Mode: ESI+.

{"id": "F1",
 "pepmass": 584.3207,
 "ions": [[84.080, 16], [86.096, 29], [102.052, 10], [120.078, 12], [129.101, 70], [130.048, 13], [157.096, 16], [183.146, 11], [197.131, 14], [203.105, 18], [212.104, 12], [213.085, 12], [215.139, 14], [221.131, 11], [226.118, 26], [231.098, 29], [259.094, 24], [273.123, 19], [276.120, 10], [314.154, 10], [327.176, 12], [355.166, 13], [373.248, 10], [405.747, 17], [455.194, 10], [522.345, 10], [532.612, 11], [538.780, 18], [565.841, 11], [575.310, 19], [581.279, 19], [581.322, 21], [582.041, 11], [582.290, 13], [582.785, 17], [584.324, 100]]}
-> Small ions: 86.096 C5H12N+, 84.080 C5H10N+. RT 254 s.

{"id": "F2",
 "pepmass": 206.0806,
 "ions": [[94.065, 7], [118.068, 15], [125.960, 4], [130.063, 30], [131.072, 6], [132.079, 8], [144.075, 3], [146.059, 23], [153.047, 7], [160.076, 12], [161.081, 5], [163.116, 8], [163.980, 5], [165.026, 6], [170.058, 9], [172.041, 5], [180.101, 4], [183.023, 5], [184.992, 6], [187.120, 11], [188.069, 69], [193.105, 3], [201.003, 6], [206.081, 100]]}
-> Likely Indolelactic acid, O=C(O)C(O)Cc1c[nH]c2ccccc12 (C11H11NO3, [M+H]+). RT 256 s.
Assigned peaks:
206.081 precursor
188.069 C11H10NO2+ loss of H2O
170.058 C11H8NO+ loss of 2 H2O
146.059 C9H8NO+ loss of C2H4O2
132.079 C9H10N+ (*Cc1c[nH]c2ccccc12)
94.065 C6H8N+
Structure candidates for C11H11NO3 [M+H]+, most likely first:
Indolelactic acid, O=C(O)C(O)Cc1c[nH]c2ccccc12 0.84
none of these 0.16

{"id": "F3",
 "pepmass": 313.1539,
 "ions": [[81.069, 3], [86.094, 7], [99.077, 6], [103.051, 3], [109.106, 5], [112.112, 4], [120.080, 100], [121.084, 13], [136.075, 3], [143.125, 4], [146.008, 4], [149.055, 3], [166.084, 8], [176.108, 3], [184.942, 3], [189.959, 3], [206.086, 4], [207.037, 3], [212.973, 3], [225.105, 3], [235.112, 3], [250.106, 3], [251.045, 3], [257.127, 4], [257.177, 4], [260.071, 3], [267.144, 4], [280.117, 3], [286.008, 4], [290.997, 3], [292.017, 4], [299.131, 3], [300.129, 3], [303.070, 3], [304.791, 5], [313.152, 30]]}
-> Tentatively Phe-Phe, NC(Cc1ccccc1)C(=O)NC(Cc1ccccc1)C(=O)O or a related isomer (C18H20N2O3, [M+H]+). Class: Carboxylic acids and derivatives. RT 258 s.
Assigned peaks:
313.152 precursor
166.084 C9H12NO2+
120.080 C8H10N+
112.112 C7H14N+
Structure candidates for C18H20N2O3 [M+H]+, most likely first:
Phe-Phe, NC(Cc1ccccc1)C(=O)NC(Cc1ccccc1)C(=O)O 0.58
Cc1ccc(NC(=O)NC(Cc2ccccc2)C(=O)O)cc1C 0.03
none of these 0.39

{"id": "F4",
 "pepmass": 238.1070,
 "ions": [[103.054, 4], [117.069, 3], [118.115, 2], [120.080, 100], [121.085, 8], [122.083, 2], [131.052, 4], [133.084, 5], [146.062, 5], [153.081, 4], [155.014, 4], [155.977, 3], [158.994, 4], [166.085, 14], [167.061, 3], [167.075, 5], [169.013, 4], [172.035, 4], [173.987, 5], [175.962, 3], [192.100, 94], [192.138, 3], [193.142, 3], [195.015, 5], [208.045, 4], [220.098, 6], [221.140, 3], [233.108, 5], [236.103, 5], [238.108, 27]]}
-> Tentatively N-lactoyl-phenylalanine, CC(O)C(=O)NC(Cc1ccccc1)C(=O)O (C12H15NO4, [M+H]+). RT 258 s.
Assigned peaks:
238.108 precursor
192.100 C11H14NO2+ loss of CH2O2
166.085 C9H12NO2+ loss of C3H4O2
133.084 C6H13O3+
120.080 C8H10N+
103.054 C8H7+
Structure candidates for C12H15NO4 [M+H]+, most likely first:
N-lactoyl-phenylalanine, CC(O)C(=O)NC(Cc1ccccc1)C(=O)O 0.58
3-hydroxypropionyl phenylalanine, O=C(CCO)NC(Cc1ccccc1)C(=O)O 0.07
none of these 0.35

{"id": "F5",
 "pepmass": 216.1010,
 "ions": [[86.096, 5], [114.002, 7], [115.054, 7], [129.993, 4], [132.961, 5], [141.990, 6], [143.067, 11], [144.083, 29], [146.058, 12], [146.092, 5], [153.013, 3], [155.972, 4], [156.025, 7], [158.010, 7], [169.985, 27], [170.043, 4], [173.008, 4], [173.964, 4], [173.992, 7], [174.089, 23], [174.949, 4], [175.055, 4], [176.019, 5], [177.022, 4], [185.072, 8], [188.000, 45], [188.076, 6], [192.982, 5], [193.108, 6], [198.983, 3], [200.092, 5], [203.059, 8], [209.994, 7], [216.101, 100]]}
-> Best ion formula, uncertain: C13H14NO2+. RT 260 s.

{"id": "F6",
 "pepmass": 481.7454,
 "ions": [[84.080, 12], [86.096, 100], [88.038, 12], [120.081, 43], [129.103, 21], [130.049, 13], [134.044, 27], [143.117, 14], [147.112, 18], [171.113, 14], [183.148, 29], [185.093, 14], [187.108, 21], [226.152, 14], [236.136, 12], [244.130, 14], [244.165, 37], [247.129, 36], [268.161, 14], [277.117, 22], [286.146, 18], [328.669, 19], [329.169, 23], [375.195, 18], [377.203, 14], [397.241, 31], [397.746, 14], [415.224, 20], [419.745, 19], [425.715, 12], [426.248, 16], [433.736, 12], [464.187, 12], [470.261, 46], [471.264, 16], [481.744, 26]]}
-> Small ions: 129.103 C6H13N2O+, 88.038 C3H6NO2+, 86.096 C5H12N+, 84.080 C5H10N+. RT 262 s.

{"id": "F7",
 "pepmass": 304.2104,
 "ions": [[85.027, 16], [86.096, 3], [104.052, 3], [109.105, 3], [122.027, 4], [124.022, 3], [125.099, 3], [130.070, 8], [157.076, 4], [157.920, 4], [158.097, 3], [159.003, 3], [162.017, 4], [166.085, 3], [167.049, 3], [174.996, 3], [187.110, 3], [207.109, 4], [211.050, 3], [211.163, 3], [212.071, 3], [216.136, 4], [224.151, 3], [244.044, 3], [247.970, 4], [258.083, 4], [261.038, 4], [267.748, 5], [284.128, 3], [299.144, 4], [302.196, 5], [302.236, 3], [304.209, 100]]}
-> Composition C15H30NO5+; not identified further. A better scan would help confirm this. RT 262 s.

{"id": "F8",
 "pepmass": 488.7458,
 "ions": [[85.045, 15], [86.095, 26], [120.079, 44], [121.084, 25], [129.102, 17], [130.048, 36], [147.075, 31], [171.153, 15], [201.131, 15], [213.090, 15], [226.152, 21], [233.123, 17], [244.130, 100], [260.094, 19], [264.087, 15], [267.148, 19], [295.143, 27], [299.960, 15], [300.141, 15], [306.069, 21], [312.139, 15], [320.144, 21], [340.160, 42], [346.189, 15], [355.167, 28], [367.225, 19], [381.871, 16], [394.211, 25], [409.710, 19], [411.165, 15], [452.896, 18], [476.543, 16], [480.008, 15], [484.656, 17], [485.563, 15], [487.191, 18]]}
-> Small ions: 121.084 C5H13O3+, 86.095 C5H12N+. RT 263 s.

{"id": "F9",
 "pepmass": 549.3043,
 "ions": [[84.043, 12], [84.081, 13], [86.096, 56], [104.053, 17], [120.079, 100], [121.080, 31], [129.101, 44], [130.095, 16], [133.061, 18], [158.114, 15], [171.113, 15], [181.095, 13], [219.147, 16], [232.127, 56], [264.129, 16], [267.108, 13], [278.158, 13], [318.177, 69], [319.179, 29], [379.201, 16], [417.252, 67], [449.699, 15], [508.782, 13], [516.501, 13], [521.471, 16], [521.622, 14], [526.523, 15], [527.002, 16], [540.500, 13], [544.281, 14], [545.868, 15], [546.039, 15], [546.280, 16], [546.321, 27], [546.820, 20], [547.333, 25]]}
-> Small ions: 130.095 C5H12N3O+, 86.096 C5H12N+, 84.081 C5H10N+. RT 266 s.

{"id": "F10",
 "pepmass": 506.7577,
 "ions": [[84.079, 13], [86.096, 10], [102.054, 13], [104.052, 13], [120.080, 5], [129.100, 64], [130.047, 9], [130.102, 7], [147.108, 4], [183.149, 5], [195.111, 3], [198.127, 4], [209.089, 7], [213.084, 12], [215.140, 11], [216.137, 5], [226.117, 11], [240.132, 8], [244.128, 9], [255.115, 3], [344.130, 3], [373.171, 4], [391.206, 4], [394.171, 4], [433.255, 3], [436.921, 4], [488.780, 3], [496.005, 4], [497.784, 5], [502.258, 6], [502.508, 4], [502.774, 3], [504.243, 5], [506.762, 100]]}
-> Small ions: 120.080 C8H10N+, 102.054 C4H8NO2+, 86.096 C5H12N+, 84.079 C5H10N+. RT 267 s.

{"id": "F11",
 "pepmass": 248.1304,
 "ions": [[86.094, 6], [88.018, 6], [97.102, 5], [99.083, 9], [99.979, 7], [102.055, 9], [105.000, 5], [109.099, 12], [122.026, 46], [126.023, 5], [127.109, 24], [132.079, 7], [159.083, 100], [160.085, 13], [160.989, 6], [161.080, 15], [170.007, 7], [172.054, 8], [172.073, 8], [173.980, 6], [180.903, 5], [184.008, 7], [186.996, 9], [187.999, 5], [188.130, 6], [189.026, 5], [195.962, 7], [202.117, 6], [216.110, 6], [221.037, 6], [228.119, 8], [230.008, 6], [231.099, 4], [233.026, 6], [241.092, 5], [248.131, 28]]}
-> Best ion formula, uncertain: C11H22NO3S+. RT 269 s.
Assigned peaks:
248.131 precursor
159.083 C8H15OS+ loss of C3H7NO2
132.079 C9H10N+
122.026 C3H8NO2S+
105.000 C3H5O2S+
102.055 C4H8NO2+

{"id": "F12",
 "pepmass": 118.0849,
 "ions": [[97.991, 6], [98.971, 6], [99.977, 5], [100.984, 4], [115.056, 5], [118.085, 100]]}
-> Composition C5H12NO2+; not identified further. A better scan would help confirm this. RT 269 s.

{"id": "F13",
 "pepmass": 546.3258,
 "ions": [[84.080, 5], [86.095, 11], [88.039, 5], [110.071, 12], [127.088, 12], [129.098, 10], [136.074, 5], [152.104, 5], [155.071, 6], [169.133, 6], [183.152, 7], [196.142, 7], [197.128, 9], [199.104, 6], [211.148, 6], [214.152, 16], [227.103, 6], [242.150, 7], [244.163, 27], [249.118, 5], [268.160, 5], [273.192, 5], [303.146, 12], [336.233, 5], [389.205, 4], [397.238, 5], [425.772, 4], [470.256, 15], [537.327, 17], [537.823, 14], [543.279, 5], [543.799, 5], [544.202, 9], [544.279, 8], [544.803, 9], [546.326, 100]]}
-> Small ions: 169.133 C9H17N2O+, 88.039 C3H6NO2+, 86.095 C5H12N+, 84.080 C5H10N+. RT 274 s.

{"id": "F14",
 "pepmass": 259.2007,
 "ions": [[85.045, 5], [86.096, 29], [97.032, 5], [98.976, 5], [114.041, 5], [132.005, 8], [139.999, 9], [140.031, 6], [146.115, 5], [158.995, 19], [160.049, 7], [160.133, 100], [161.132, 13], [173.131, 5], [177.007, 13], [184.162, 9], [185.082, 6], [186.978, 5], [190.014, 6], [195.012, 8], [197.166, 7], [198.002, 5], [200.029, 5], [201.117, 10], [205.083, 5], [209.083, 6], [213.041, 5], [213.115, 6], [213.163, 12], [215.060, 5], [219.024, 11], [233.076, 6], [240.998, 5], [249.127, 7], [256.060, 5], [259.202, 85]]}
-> Small ions: 160.133 C8H18NO2+, 86.096 C5H12N+. RT 276 s.

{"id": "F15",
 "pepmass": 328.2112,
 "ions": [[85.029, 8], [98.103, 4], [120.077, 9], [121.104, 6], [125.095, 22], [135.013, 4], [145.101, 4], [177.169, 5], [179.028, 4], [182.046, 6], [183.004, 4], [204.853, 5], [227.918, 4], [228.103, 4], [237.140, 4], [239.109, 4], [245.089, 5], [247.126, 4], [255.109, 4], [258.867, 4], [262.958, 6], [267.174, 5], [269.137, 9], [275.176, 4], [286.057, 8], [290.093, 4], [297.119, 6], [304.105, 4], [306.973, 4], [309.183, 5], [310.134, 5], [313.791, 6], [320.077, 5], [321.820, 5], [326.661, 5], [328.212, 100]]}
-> Mass differences fit C3H9N to 269.137. Small ions: 145.101 C11H13+, 85.029 C4H5O2+. RT 280 s.

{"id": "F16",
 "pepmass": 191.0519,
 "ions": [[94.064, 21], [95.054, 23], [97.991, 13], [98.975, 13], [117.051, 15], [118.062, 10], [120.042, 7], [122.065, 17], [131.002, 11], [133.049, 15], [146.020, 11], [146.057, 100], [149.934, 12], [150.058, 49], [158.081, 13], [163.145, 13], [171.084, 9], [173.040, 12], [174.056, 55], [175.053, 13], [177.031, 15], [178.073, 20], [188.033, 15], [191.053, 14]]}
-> Mass differences fit H2O to 173.040, C2H2O3 to 117.051. RT 280 s.

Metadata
Sample origin: Mus musculus
MS platform: Bruker impact HD (Q-TOF)
Study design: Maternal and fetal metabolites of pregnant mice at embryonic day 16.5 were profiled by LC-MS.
Sample: time: embryonic day 16.5
Data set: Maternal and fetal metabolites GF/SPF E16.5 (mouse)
